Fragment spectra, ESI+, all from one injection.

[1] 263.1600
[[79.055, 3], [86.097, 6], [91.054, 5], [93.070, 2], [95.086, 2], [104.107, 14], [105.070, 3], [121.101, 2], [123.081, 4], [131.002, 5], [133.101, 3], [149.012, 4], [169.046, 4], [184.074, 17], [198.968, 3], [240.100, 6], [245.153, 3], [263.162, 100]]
Fragments with one fitting formula: 123.081 C8H11O+, 121.101 C9H13+, 104.107 C5H14NO+, 95.086 C7H11+, 93.070 C7H9+, 86.097 C5H12N+. It comes off at 8.7 min.

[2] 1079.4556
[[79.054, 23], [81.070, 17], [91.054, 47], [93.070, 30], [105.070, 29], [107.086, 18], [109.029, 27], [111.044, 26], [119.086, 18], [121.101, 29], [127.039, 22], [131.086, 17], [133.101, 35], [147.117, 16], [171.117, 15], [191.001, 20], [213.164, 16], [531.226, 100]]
Fragments with one fitting formula: 171.117 C13H15+, 147.117 C11H15+, 133.101 C10H13+, 131.086 C10H11+, 127.039 C6H7O3+, 121.101 C9H13+, 119.086 C9H11+, 111.044 C6H7O2+, 109.029 C6H5O2+, 107.086 C8H11+, 105.070 C8H9+, 93.070 C7H9+, 91.054 C7H7+, 81.070 C6H9+, 79.054 C6H7+. It comes off at 8.6 min.

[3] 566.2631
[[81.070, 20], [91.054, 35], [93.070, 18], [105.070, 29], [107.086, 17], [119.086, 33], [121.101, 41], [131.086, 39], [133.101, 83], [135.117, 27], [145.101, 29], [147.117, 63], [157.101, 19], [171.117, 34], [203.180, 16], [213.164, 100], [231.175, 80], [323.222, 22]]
A weak lead: SQMG 16:4, C25H40O11S, [M+NH4]+. It comes off at 8.5 min.
Assigned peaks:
  m/z 81.070 C6H9+
  m/z 91.054 C7H7+
  m/z 93.070 C7H9+
  m/z 105.070 C8H9+
  m/z 107.086 C8H11+
  m/z 119.086 C9H11+
  m/z 121.101 C9H13+
  m/z 131.086 C10H11+
  m/z 133.101 C10H13+
  m/z 135.117 C10H15+
  m/z 145.101 C11H13+
  m/z 147.117 C11H15+
  m/z 157.101 C12H13+
  m/z 171.117 C13H15+
  m/z 203.180 C15H23+
  m/z 213.164 C16H21+
  m/z 231.175 C16H23O+
  m/z 323.222 C19H31O4+

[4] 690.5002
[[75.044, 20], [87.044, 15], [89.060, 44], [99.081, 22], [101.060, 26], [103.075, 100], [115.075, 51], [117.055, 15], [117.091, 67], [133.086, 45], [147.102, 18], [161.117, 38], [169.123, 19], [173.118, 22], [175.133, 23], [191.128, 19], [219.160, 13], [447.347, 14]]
Ion C33H72NO13+, likely [M+NH4]+ of C33H68O13; structure open. It comes off at 8.3 min.
Assigned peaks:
  m/z 75.044 C3H7O2+
  m/z 87.044 C4H7O2+
  m/z 89.060 C4H9O2+
  m/z 99.081 C6H11O+
  m/z 101.060 C5H9O2+
  m/z 103.075 C5H11O2+
  m/z 115.075 C6H11O2+
  m/z 117.055 C5H9O3+
  m/z 117.091 C6H13O2+
  m/z 133.086 C6H13O3+
  m/z 147.102 C7H15O3+
  m/z 161.117 C8H17O3+
  m/z 169.123 C10H17O2+
  m/z 173.118 C9H17O3+
  m/z 175.133 C9H19O3+
  m/z 191.128 C9H19O4+
  m/z 219.160 C11H23O4+

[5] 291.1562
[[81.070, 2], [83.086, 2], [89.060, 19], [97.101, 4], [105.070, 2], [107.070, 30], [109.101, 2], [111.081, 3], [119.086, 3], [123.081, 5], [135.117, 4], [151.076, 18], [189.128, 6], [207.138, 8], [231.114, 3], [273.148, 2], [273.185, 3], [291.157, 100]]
Ion C15H24NaO4+, likely [M+Na]+ of C15H24O4; structure open. A better scan would help confirm this. It comes off at 8.7 min.
Assigned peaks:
  m/z 81.070 C6H9+
  m/z 83.086 C6H11+
  m/z 97.101 C7H13+
  m/z 105.070 C8H9+
  m/z 107.070 C4H11O3+
  m/z 109.101 C8H13+
  m/z 111.081 C7H11O+
  m/z 119.086 C9H11+
  m/z 123.081 C8H11O+
  m/z 135.117 C10H15+
  m/z 151.076 C9H11O2+
  m/z 189.128 C13H17O+
  m/z 207.138 C13H19O2+ (loss of C2H5NaO2)
  m/z 291.157 precursor

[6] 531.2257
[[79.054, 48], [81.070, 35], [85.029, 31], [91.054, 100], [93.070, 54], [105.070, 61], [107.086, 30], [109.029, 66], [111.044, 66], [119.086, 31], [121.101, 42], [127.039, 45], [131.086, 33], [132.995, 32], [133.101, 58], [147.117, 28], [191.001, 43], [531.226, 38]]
Tentative composition C25H39O10S+. This ion alone may not settle the call. It comes off at 8.6 min.
Assigned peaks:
  m/z 79.054 C6H7+
  m/z 81.070 C6H9+
  m/z 85.029 C4H5O2+
  m/z 91.054 C7H7+
  m/z 93.070 C7H9+
  m/z 105.070 C8H9+
  m/z 107.086 C8H11+
  m/z 109.029 C6H5O2+
  m/z 111.044 C6H7O2+
  m/z 119.086 C9H11+
  m/z 121.101 C9H13+
  m/z 127.039 C6H7O3+
  m/z 131.086 C10H11+
  m/z 132.995 C4H5O3S+
  m/z 133.101 C10H13+
  m/z 147.117 C11H15+
  m/z 191.001 C6H7O5S+
  m/z 531.226 precursor

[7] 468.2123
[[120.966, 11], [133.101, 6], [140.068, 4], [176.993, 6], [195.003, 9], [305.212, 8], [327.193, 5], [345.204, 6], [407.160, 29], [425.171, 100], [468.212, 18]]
Probably LPE 16:4, C21H36NO7P, as [M+Na]+. This ion alone may not settle the call. It comes off at 8.7 min.
Assigned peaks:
  m/z 133.101 C10H13+
  m/z 140.068 C5H11NNaO2+
  m/z 176.993 C3H7NaO5P+
  m/z 195.003 C3H9NaO6P+
  m/z 305.212 C19H29O3+
  m/z 327.193 C19H28NaO3+
  m/z 407.160 C19H29NaO6P+ (loss of C2H7NO)
  m/z 425.171 C19H31NaO7P+ (loss of C2H5N)
  m/z 468.212 precursor

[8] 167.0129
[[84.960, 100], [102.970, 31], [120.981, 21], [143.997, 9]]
Reads as inorganic or metal-containing ion. It comes off at 8.3 min.

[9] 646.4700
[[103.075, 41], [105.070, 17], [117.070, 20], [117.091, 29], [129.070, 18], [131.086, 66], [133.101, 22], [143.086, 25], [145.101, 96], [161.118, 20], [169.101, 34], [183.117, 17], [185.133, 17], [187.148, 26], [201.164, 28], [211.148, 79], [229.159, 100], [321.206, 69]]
Fragments with one fitting formula: 169.101 C13H13+, 161.118 C8H17O3+, 145.101 C11H13+, 143.086 C11H11+, 133.101 C10H13+, 131.086 C10H11+, 129.070 C10H9+, 117.091 C6H13O2+, 117.070 C9H9+, 105.070 C8H9+, 103.075 C5H11O2+. Tentative formulas, best first: C38H64NO7+ 0.22. It comes off at 8.4 min.

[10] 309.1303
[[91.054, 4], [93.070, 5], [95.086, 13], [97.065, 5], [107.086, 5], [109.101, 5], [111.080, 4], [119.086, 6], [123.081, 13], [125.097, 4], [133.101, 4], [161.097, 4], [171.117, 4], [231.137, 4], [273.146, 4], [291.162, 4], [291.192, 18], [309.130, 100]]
Tentative composition C14H22NaO6+. This spectrum alone may not be enough to confirm it. It comes off at 8.7 min.
Assigned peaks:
  m/z 91.054 C7H7+
  m/z 93.070 C7H9+
  m/z 95.086 C7H11+
  m/z 97.065 C6H9O+
  m/z 107.086 C8H11+
  m/z 109.101 C8H13+
  m/z 111.080 C7H11O+
  m/z 119.086 C9H11+
  m/z 123.081 C8H11O+
  m/z 125.097 C8H13O+
  m/z 133.101 C10H13+
  m/z 161.097 C11H13O+
  m/z 171.117 C13H15+
  m/z 309.130 precursor

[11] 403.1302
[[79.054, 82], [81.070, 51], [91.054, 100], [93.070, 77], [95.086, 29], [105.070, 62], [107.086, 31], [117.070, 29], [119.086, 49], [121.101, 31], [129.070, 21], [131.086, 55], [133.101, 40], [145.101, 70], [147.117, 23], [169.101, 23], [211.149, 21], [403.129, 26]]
Fragments with one fitting formula: 169.101 C13H13+, 147.117 C11H15+, 145.101 C11H13+, 133.101 C10H13+, 131.086 C10H11+, 129.070 C10H9+, 121.101 C9H13+, 119.086 C9H11+, 117.070 C9H9+, 107.086 C8H11+, 105.070 C8H9+, 95.086 C7H11+, 93.070 C7H9+, 91.054 C7H7+, 81.070 C6H9+, 79.054 C6H7+. Tentative formulas, best first: C21H24O6P+ 0.29. It comes off at 8.3 min.

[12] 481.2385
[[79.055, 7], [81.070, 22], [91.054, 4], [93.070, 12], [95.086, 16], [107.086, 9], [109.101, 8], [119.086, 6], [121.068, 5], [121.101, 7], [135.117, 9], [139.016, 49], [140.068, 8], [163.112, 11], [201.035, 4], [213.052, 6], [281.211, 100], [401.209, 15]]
Fragments with one fitting formula: 163.112 C11H15O+, 135.117 C10H15+, 121.101 C9H13+, 119.086 C9H11+, 109.101 C8H13+, 107.086 C8H11+, 95.086 C7H11+, 93.070 C7H9+, 81.070 C6H9+, 79.055 C6H7+. It comes off at 8.6 min.

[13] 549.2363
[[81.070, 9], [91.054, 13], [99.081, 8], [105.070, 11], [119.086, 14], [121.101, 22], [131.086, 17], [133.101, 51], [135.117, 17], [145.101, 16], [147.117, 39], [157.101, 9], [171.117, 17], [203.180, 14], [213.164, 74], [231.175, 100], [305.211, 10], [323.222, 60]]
A weak lead: SQMG 16:4, C25H40O11S, [M+H]+. It comes off at 8.6 min.
Assigned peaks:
  m/z 81.070 C6H9+
  m/z 91.054 C7H7+
  m/z 99.081 C6H11O+
  m/z 105.070 C8H9+
  m/z 119.086 C9H11+
  m/z 121.101 C9H13+
  m/z 131.086 C10H11+
  m/z 133.101 C10H13+
  m/z 135.117 C10H15+
  m/z 145.101 C11H13+
  m/z 147.117 C11H15+
  m/z 157.101 C12H13+
  m/z 171.117 C13H15+
  m/z 203.180 C15H23+
  m/z 213.164 C16H21+
  m/z 231.175 C16H23O+
  m/z 305.211 C19H29O3+
  m/z 323.222 C19H31O4+

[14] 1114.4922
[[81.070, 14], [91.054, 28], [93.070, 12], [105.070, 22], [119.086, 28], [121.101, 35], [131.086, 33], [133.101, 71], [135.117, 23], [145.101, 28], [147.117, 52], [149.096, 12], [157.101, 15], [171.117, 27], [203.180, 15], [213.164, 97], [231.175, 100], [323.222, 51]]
A weak lead: SQMG 16:4, C25H40O11S, [2M+NH4]+. This ion alone may not settle the call. It comes off at 8.6 min.
Assigned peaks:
  m/z 81.070 C6H9+
  m/z 91.054 C7H7+
  m/z 93.070 C7H9+
  m/z 105.070 C8H9+
  m/z 119.086 C9H11+
  m/z 121.101 C9H13+
  m/z 131.086 C10H11+
  m/z 133.101 C10H13+
  m/z 135.117 C10H15+
  m/z 145.101 C11H13+
  m/z 147.117 C11H15+
  m/z 149.096 C10H13O+
  m/z 157.101 C12H13+
  m/z 171.117 C13H15+
  m/z 203.180 C15H23+
  m/z 213.164 C16H21+
  m/z 231.175 C16H23O+
  m/z 323.222 C19H31O4+

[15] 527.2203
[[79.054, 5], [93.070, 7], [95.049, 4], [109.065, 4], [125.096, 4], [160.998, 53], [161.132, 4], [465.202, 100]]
Fragments with one fitting formula: 93.070 C7H9+, 79.054 C6H7+. It comes off at 8.8 min.

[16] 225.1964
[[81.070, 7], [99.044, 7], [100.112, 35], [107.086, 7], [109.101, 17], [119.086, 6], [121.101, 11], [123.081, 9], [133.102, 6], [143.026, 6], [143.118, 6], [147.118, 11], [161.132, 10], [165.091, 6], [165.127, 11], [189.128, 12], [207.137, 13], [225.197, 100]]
Tentatively Dicyclohexylurea, O=C(NC1CCCCC1)NC1CCCCC1 (C13H24N2O, [M+H]+). It comes off at 8.5 min.
Assigned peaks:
  m/z 81.070 C6H9+
  m/z 100.112 C6H14N+
  m/z 107.086 C8H11+
  m/z 109.101 C8H13+
  m/z 119.086 C9H11+
  m/z 121.101 C9H13+
  m/z 123.081 C8H11O+
  m/z 133.102 C10H13+ (loss of C3H12N2O)
  m/z 143.118 C7H15N2O+ (loss of C6H10)
  m/z 147.118 C11H15+ (loss of C2H10N2O)
  m/z 161.132 C12H17+ (loss of CH8N2O)
  m/z 165.127 C11H17O+ (loss of C2H8N2)
  m/z 225.197 precursor
Candidates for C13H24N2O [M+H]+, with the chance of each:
  Dicyclohexylurea, O=C(NC1CCCCC1)NC1CCCCC1 68%
  other 32%

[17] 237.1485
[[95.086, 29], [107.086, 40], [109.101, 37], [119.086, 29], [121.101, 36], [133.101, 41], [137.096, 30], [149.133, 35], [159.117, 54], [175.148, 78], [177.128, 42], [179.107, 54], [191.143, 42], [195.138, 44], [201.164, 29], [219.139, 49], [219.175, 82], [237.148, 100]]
The ion is C14H21O3+. It comes off at 8.3 min.
Assigned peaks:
  m/z 95.086 C7H11+
  m/z 107.086 C8H11+
  m/z 109.101 C8H13+
  m/z 119.086 C9H11+
  m/z 121.101 C9H13+
  m/z 133.101 C10H13+
  m/z 137.096 C9H13O+
  m/z 149.133 C11H17+ (loss of C3H4O3)
  m/z 159.117 C12H15+ (loss of C2H6O3)
  m/z 175.148 C13H19+ (loss of CH2O3)
  m/z 177.128 C12H17O+ (loss of C2H4O2)
  m/z 179.107 C11H15O2+ (loss of C3H6O)
  m/z 191.143 C13H19O+ (loss of CH2O2)
  m/z 195.138 C12H19O2+ (loss of C2H2O)
  m/z 219.139 C14H19O2+ (loss of H2O)
  m/z 237.148 precursor
Candidates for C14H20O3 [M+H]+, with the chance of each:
  CC(=O)C=C(C)C12OOC(C=C1C)CC2(C)C 37%
  CC(=O)C=C(C)C12OC1(C)C1OC1CC2(C)C 4%
  CC(=O)C=CC12OC1(C)C1(CCC2(C)C)CO1 3%
  other 56%

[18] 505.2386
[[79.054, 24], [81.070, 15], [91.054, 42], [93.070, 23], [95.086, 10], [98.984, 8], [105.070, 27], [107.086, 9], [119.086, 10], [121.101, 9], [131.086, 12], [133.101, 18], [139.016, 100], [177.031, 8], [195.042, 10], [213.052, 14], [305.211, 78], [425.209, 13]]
Tentative composition C25H38NaO9+. This ion alone may not settle the call. It comes off at 8.7 min.
Assigned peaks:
  m/z 79.054 C6H7+
  m/z 81.070 C6H9+
  m/z 91.054 C7H7+
  m/z 93.070 C7H9+
  m/z 95.086 C7H11+
  m/z 105.070 C8H9+
  m/z 107.086 C8H11+
  m/z 119.086 C9H11+
  m/z 121.101 C9H13+
  m/z 131.086 C10H11+
  m/z 133.101 C10H13+
  m/z 195.042 C11H8NaO2+
  m/z 213.052 C11H10NaO3+
  m/z 305.211 C19H29O3+

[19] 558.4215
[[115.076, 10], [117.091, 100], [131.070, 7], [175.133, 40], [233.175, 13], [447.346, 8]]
Tentatively PPG (9), CC(O)COC(C)COC(C)COC(C)COC(C)COC(C)COC(C)COC(C)COC(C)CO (C27H56O10, [M+NH4]+). Class: Organooxygen compounds. It comes off at 8.5 min.
Assigned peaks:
  m/z 115.076 C6H11O2+
  m/z 117.091 C6H13O2+
  m/z 131.070 C6H11O3+
  m/z 175.133 C9H19O3+
  m/z 233.175 C12H25O4+
Candidates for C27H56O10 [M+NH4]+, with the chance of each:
  PPG (9), CC(O)COC(C)COC(C)COC(C)COC(C)COC(C)COC(C)COC(C)COC(C)CO 67%
  other 33%

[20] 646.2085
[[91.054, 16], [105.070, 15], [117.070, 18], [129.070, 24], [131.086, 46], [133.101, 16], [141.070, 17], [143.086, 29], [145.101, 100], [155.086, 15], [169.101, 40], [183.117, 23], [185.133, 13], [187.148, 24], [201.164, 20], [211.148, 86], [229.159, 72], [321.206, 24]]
Fragments with one fitting formula: 169.101 C13H13+, 155.086 C12H11+, 145.101 C11H13+, 143.086 C11H11+, 141.070 C11H9+, 133.101 C10H13+, 131.086 C10H11+, 129.070 C10H9+, 117.070 C9H9+, 105.070 C8H9+, 91.054 C7H7+. Tentative formulas, best first: C38H32NO9+ 0.19. It comes off at 8.6 min.

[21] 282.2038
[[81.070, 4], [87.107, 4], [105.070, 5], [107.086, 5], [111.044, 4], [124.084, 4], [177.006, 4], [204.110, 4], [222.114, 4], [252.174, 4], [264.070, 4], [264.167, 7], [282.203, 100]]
The ion is C14H29NNaO3+. This ion alone may not settle the call. It comes off at 8.3 min.

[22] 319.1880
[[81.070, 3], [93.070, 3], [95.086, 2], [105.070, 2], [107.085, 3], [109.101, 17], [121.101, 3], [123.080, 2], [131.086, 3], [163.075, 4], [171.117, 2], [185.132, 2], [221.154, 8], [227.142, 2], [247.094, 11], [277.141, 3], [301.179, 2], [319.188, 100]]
Tentative composition C17H28NaO4+. A better scan would help confirm this. It comes off at 8.8 min.
Assigned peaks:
  m/z 81.070 C6H9+
  m/z 93.070 C7H9+
  m/z 95.086 C7H11+
  m/z 105.070 C8H9+
  m/z 107.085 C8H11+
  m/z 109.101 C8H13+
  m/z 121.101 C9H13+
  m/z 123.080 C8H11O+
  m/z 131.086 C10H11+
  m/z 163.075 C10H11O2+
  m/z 171.117 C13H15+
  m/z 185.132 C14H17+
  m/z 221.154 C14H21O2+ (loss of C3H7NaO2)
  m/z 227.142 C16H19O+ (loss of CH9NaO3)
  m/z 247.094 C12H16NaO4+ (loss of C5H12)
  m/z 277.141 C14H22NaO4+ (loss of C3H6)
  m/z 319.188 precursor

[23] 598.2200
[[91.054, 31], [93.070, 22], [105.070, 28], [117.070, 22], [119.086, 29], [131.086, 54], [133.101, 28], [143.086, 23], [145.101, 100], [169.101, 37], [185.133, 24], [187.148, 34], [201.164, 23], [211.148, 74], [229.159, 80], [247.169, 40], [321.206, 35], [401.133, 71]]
Fragments with one fitting formula: 169.101 C13H13+, 145.101 C11H13+, 143.086 C11H11+, 133.101 C10H13+, 131.086 C10H11+, 119.086 C9H11+, 117.070 C9H9+, 105.070 C8H9+, 93.070 C7H9+, 91.054 C7H7+. Tentative formulas, best first: C20H40NO19+ 0.39; C31H37NO9P+ 0.12. It comes off at 8.3 min.

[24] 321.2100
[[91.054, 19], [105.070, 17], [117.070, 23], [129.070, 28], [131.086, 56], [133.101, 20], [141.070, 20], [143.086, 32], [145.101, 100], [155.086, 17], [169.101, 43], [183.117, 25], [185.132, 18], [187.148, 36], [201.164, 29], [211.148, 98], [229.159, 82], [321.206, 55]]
Fragments with one fitting formula: 145.101 C11H13+, 143.086 C11H11+, 133.101 C10H13+, 131.086 C10H11+, 129.070 C10H9+, 117.070 C9H9+, 105.070 C8H9+, 91.054 C7H7+. It comes off at 8.6 min.

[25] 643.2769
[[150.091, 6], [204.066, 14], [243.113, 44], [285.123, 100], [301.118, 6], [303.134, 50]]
Tentative composition C35H39N4O8+. Class: Tetrapyrroles and derivatives. It comes off at 8.7 min.
Assigned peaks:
  m/z 150.091 C9H12NO+
  m/z 204.066 C11H10NO3+
  m/z 243.113 C14H15N2O2+
  m/z 285.123 C16H17N2O3+
  m/z 301.118 C16H17N2O4+
  m/z 303.134 C16H19N2O4+

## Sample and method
Organism: Pseudo-nitzschia hasleana
MS platform: Q-Exactive
Extract: filtered (DOM)
Material: culture dissolved organic matter
Project: Pseudonitzschia Metabolomes
Keywords: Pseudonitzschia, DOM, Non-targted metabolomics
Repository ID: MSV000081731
